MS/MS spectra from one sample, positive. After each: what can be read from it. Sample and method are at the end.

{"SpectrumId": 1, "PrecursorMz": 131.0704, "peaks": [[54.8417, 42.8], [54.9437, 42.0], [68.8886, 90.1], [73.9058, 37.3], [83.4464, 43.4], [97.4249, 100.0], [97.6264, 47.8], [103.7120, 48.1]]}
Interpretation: Best ion formula, uncertain: C6H11O3+. Some main peaks are unassigned, so the spectrum may be mixed. Retention time: 4.6 min. Energy setting: 30.

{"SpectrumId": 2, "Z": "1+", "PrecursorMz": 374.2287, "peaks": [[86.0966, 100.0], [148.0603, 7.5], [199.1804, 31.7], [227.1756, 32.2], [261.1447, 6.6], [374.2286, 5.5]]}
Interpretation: Tentatively Ile-Ile-Glu, CCC(C)C(N)C(=O)NC(C(=O)NC(CCC(=O)O)C(=O)O)C(C)CC or a related isomer (C17H31N3O6, [M+H]+). Confidence 0.51. Retention time: 4.7 min. Energy setting: 30.
Fragment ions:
374.2286 = C17H32N3O6+ precursor
261.1447 = C11H21N2O5+ loss of C6H11NO
227.1756 = C12H23N2O2+ loss of C5H9NO4
199.1804 = C11H23N2O+ loss of C6H9NO5
148.0603 = C5H10NO4+
86.0966 = C5H12N+
Candidates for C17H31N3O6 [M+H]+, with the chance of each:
Ile-Ile-Glu, CCC(C)C(N)C(=O)NC(C(=O)NC(CCC(=O)O)C(=O)O)C(C)CC 0.17
Leu-Leu-Glu, CC(C)CC(N)C(=O)NC(CC(C)C)C(=O)NC(CCC(=O)O)C(=O)O 0.10
Ile-Leu-Glu, CCC(C)C(N)C(=O)NC(CC(C)C)C(=O)NC(CCC(=O)O)C(=O)O 0.07
Leu-Ile-Glu, CCC(C)C(NC(=O)C(N)CC(C)C)C(=O)NC(CCC(=O)O)C(=O)O 0.05
not listed 0.61

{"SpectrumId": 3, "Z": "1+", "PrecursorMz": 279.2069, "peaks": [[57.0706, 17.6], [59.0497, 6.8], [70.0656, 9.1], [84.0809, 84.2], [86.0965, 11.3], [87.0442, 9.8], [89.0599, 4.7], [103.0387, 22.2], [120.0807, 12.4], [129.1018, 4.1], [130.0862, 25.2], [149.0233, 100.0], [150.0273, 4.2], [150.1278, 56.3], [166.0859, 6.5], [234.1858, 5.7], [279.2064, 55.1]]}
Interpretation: Best ion formula, uncertain: C16H27N2O2+. Class: Carboxylic acids and derivatives. Confidence 0.76. The spectrum may be mixed. Retention time: 4.6 min. Energy setting: 30.
Fragment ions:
279.2064 = C16H27N2O2+ precursor
234.1858 = C15H24NO+ loss of CH3NO
166.0859 = C9H12NO2+ loss of C7H15N
150.1278 = C10H16N+ loss of C6H11NO2
130.0862 = C6H12NO2+ loss of C10H15N
129.1018 = C6H13N2O+ loss of C10H14O
120.0807 = C8H10N+ loss of C8H17NO2
87.0442 = C4H7O2+ loss of C12H20N2
86.0965 = C5H12N+ loss of C11H15NO2
84.0809 = C5H10N+ loss of C11H17NO2
70.0656 = C4H8N+
59.0497 = C3H7O+
57.0706 = C4H9+

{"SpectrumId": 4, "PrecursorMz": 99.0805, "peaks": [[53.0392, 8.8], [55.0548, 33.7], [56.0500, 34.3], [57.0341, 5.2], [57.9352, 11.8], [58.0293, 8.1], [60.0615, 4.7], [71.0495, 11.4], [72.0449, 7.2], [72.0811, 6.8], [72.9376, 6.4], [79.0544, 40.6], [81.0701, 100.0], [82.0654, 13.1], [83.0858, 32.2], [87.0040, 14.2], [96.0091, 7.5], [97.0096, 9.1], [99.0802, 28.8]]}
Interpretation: Likely formula C6H10O ([M+H]+, ion C6H11O+). The spectrum may be mixed. Retention time: 4.6 min. Energy setting: 30.

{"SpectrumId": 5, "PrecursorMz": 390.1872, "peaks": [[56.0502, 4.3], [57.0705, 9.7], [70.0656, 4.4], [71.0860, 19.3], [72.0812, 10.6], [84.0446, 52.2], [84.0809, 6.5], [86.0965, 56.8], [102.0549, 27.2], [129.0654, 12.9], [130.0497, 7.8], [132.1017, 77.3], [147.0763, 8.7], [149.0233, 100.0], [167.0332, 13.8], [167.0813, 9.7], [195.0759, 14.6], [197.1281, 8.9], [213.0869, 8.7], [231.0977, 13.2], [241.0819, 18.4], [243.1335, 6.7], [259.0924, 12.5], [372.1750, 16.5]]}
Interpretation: Tentatively Glu-Glu-Leu, CC(C)CC(NC(=O)C(CCC(=O)O)NC(=O)C(N)CCC(=O)O)C(=O)O or a related isomer (C16H27N3O8, [M+H]+). Confidence 0.52. Retention time: 4.6 min. Energy setting: 30.
Fragment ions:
372.1750 = C16H26N3O7+ loss of H2O
259.0924 = C10H15N2O6+ loss of C6H13NO2
243.1335 = C11H19N2O4+ loss of C5H9NO4
241.0819 = C10H13N2O5+ loss of C6H15NO3
231.0977 = C9H15N2O5+ loss of C7H13NO3
213.0869 = C9H13N2O4+ loss of C7H15NO4
197.1281 = C10H17N2O2+ loss of C6H11NO6
195.0759 = C9H11N2O3+ loss of C7H17NO5
167.0813 = C8H11N2O2+
167.0332 = C8H7O4+
149.0233 = C8H5O3+
147.0763 = C5H11N2O3+
132.1017 = C6H14NO2+
130.0497 = C5H8NO3+
129.0654 = C5H9N2O2+
102.0549 = C4H8NO2+
86.0965 = C5H12N+
84.0809 = C5H10N+
84.0446 = C4H6NO+
72.0812 = C4H10N+
71.0860 = C5H11+
70.0656 = C4H8N+
57.0705 = C4H9+
56.0502 = C3H6N+
Candidates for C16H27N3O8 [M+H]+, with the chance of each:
Glu-Glu-Leu, CC(C)CC(NC(=O)C(CCC(=O)O)NC(=O)C(N)CCC(=O)O)C(=O)O 0.34
Glu-Glu-Ile, CCC(C)C(NC(=O)C(CCC(=O)O)NC(=O)C(N)CCC(=O)O)C(=O)O 0.10
not listed 0.56

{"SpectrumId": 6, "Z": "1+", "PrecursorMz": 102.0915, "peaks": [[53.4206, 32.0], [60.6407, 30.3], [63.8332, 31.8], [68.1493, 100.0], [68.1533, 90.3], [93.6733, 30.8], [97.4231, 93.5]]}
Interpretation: Best ion formula, uncertain: C5H12NO+. This scan alone may not settle the call. Some main peaks are unassigned, so the spectrum may be mixed. The spectrum may be mixed. Retention time: 4.7 min. Energy setting: 30.

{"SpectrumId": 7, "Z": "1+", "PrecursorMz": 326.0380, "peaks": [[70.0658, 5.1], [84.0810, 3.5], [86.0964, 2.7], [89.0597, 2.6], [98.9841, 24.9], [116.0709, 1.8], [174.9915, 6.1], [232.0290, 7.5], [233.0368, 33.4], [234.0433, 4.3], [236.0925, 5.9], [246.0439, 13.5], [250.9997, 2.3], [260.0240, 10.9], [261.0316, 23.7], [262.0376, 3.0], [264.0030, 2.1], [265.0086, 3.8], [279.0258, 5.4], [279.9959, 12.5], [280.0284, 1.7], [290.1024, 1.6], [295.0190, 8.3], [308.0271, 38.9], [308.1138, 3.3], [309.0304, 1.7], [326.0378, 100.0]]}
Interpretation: Likely Urothion, CSc1c(C(O)CO)sc2nc3nc(N)[nH]c(=O)c3nc12 (C11H11N5O3S2, [M+H]+). Confidence 0.75. Retention time: 4.7 min. Energy setting: 30.
Fragment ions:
326.0378 = C11H12N5O3S2+ precursor
308.0271 = C11H10N5O2S2+ loss of H2O
295.0190 = C10H9N5O2S2+•
279.9959 = C9H6N5O2S2+ loss of C2H6O
261.0316 = C10H7N5O2S+•
260.0240 = C10H6N5O2S+ loss of CH6OS
246.0439 = C10H8N5OS+ loss of CH4O2S
233.0368 = C9H7N5OS+•
232.0290 = C9H6N5OS+ loss of C2H6O2S
70.0658 = C4H8N+
Candidates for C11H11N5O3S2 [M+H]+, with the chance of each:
Urothion, CSc1c(C(O)CO)sc2nc3nc(N)[nH]c(=O)c3nc12 0.75
not listed 0.25

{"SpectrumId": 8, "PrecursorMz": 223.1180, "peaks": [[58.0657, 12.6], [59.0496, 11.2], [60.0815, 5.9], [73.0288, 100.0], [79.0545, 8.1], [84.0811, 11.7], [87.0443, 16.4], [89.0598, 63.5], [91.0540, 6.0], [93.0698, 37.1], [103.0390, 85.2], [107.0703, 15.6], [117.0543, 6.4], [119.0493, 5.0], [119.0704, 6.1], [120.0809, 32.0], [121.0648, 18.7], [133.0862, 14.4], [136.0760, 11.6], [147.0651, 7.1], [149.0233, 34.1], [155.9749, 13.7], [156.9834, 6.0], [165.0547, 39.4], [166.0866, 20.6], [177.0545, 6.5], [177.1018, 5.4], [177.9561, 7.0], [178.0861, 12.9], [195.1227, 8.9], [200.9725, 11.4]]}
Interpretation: By mass alone: 166.0866 C9H12NO2+, 136.0760 C8H10NO+, 120.0809 C8H10N+, 119.0704 C5H11O3+, 117.0543 C5H9O3+, 107.0703 C4H11O3+, 103.0390 C4H7O3+, 89.0598 C4H9O2+, 87.0443 C4H7O2+, 84.0811 C5H10N+, 73.0288 C3H5O2+, 59.0496 C3H7O+, 58.0657 C3H8N+. Retention time: 4.7 min. Energy setting: 30.

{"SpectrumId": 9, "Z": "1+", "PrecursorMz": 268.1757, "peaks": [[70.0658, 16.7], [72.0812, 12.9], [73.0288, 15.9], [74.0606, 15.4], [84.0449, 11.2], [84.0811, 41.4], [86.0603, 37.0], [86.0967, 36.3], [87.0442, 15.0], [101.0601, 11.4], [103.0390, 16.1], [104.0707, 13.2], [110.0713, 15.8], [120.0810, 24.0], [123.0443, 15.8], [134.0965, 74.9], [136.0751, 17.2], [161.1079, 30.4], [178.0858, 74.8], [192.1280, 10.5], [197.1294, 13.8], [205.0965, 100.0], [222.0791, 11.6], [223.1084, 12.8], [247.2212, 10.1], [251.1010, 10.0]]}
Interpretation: Best ion formula, uncertain: C11H26NO6+. The call may need more than this one scan. Confidence 0.65. Retention time: 4.7 min. Energy setting: 30.
Fragment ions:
123.0443 = C7H7O2+ loss of C4H19NO4
103.0390 = C4H7O3+ loss of C7H19NO3
101.0601 = C5H9O2+ loss of C6H17NO4
87.0442 = C4H7O2+ loss of C7H19NO4
73.0288 = C3H5O2+ loss of C8H21NO4

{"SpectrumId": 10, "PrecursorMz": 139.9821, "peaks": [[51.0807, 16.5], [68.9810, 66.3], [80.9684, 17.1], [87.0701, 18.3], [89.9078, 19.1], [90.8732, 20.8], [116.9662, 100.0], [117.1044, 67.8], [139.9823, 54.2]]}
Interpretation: Likely inorganic or metal-containing ion. Confidence 0.65. Retention time: 4.6 min. Energy setting: 30.

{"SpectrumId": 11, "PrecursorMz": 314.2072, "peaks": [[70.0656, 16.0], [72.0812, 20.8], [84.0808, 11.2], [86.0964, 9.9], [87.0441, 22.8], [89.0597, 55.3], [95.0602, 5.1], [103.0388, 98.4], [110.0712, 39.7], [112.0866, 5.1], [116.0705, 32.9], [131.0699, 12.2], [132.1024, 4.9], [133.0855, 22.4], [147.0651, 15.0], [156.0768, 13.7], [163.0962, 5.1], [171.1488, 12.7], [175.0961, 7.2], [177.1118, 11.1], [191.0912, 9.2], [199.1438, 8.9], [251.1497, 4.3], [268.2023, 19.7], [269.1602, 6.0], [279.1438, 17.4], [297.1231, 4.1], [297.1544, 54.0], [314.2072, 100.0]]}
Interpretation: Best ion formula, uncertain: C15H28N3O4+. Confidence 0.50. The spectrum may be mixed. Retention time: 4.6 min. Energy setting: 30.
Fragment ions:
314.2072 = C15H28N3O4+ precursor
268.2023 = C14H26N3O2+ loss of CH2O2
199.1438 = C10H19N2O2+ loss of C5H9NO2
175.0961 = C8H15O4+ loss of C7H13N3
171.1488 = C9H19N2O+ loss of C6H9NO3
163.0962 = C7H15O4+ loss of C8H13N3
156.0768 = C6H10N3O2+ loss of C9H18O2
147.0651 = C6H11O4+ loss of C9H17N3
132.1024 = C6H14NO2+ loss of C9H14N2O2
131.0699 = C6H11O3+ loss of C9H17N3O
116.0705 = C5H10NO2+ loss of C10H18N2O2
112.0866 = C5H10N3+
110.0712 = C5H8N3+
103.0388 = C4H7O3+
95.0602 = C5H7N2+
87.0441 = C4H7O2+
86.0964 = C5H12N+
84.0808 = C5H10N+
72.0812 = C4H10N+
70.0656 = C4H8N+

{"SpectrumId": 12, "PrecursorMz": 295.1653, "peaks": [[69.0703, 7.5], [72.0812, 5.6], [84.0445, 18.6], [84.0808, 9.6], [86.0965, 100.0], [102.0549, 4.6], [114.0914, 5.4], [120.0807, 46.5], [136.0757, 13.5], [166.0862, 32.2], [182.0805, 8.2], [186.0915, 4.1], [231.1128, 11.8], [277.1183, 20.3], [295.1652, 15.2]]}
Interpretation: Tentatively H-Leu-Tyr-OH, CC(C)CC(N)C(=O)NC(Cc1ccc(O)cc1)C(=O)O or a related isomer (C15H22N2O4, [M+H]+). Class: Carboxylic acids and derivatives. Confidence 0.55. The spectrum may be mixed. Retention time: 4.6 min. Energy setting: 30.
Fragment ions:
295.1652 = C15H23N2O4+ precursor
231.1128 = C13H15N2O2+ loss of C2H8O2
186.0915 = C12H12NO+ loss of C3H11NO3
182.0805 = C9H12NO3+ loss of C6H11NO
166.0862 = C9H12NO2+ loss of C6H11NO2
136.0757 = C8H10NO+ loss of C7H13NO3
120.0807 = C8H10N+ loss of C7H13NO4
114.0914 = C6H12NO+ loss of C9H11NO3
102.0549 = C4H8NO2+ loss of C11H15NO2
86.0965 = C5H12N+
84.0808 = C5H10N+
84.0445 = C4H6NO+
72.0812 = C4H10N+
69.0703 = C5H9+
Candidates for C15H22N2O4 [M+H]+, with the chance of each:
H-Leu-Tyr-OH, CC(C)CC(N)C(=O)NC(Cc1ccc(O)cc1)C(=O)O 0.55
Ile-Tyr, CCC(C)C(N)C(=O)NC(Cc1ccc(O)cc1)C(=O)O 0.11
not listed 0.34

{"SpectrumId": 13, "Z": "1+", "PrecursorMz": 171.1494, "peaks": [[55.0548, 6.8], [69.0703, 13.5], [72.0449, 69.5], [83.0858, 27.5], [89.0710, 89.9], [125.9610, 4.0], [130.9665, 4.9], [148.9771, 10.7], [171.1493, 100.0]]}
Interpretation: Likely formula C9H18N2O ([M+H]+, ion C9H19N2O+). Confidence 0.88. Retention time: 4.7 min. Energy setting: 30.
Fragment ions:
171.1493 = C9H19N2O+ precursor
89.0710 = C3H9N2O+ loss of C6H10
83.0858 = C6H11+ loss of C3H8N2O
72.0449 = C3H6NO+ loss of C6H13N
69.0703 = C5H9+ loss of C4H10N2O
55.0548 = C4H7+ loss of C5H12N2O
Candidates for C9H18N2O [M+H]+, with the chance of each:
3-Cyclohexyl-1,1-dimethylurea, CN(C)C(=O)NC1CCCCC1 0.27
not listed 0.73

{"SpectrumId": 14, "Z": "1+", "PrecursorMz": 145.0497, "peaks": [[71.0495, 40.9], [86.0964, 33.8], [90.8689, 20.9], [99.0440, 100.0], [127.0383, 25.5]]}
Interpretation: Precursor loses H2O to 127.0383, CH2O2 to 99.0440, C2H2O3 to 71.0495. By mass alone: 99.0440 C5H7O2+, 71.0495 C4H7O+. Retention time: 4.7 min. Energy setting: 30.

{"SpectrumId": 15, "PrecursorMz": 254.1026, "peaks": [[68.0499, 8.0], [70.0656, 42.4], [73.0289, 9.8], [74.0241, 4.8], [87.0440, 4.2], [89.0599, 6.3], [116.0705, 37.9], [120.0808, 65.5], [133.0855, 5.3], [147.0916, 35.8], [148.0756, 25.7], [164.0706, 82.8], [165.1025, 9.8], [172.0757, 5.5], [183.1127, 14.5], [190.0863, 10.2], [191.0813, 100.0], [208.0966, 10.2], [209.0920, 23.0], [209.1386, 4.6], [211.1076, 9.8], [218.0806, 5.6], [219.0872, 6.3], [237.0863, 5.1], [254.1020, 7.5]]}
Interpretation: Likely formula C12H15NO5 ([M+H]+, ion C12H16NO5+). This scan alone may not settle the call. Confidence 0.93. The spectrum may be mixed. Retention time: 4.7 min. Energy setting: 30.
Fragment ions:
254.1020 = C12H16NO5+ precursor
218.0806 = C12H12NO3+ loss of 2 H2O
208.0966 = C11H14NO3+ loss of CH2O2
190.0863 = C11H12NO2+ loss of CH2O2 + H2O
172.0757 = C11H10NO+ loss of CH6O4
164.0706 = C9H10NO2+ loss of C3H6O3
148.0756 = C9H10NO+ loss of C3H6O4
120.0808 = C8H10N+ loss of C4H6O5
116.0705 = C5H10NO2+ loss of C7H6O3
89.0599 = C4H9O2+ loss of C8H7NO3
87.0440 = C4H7O2+ loss of C8H9NO3
74.0241 = C2H4NO2+ loss of C10H12O3
73.0289 = C3H5O2+ loss of C9H11NO3
70.0656 = C4H8N+ loss of C8H8O5
68.0499 = C4H6N+ loss of C8H10O5
Candidates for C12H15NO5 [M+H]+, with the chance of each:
4-amino-2-benzyl-2-hydroxypentanedioic acid, NC(CC(O)(Cc1ccccc1)C(=O)O)C(=O)O 0.17
not listed 0.83

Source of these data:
Instrument: Thermo Scientific Q Exactive Plus
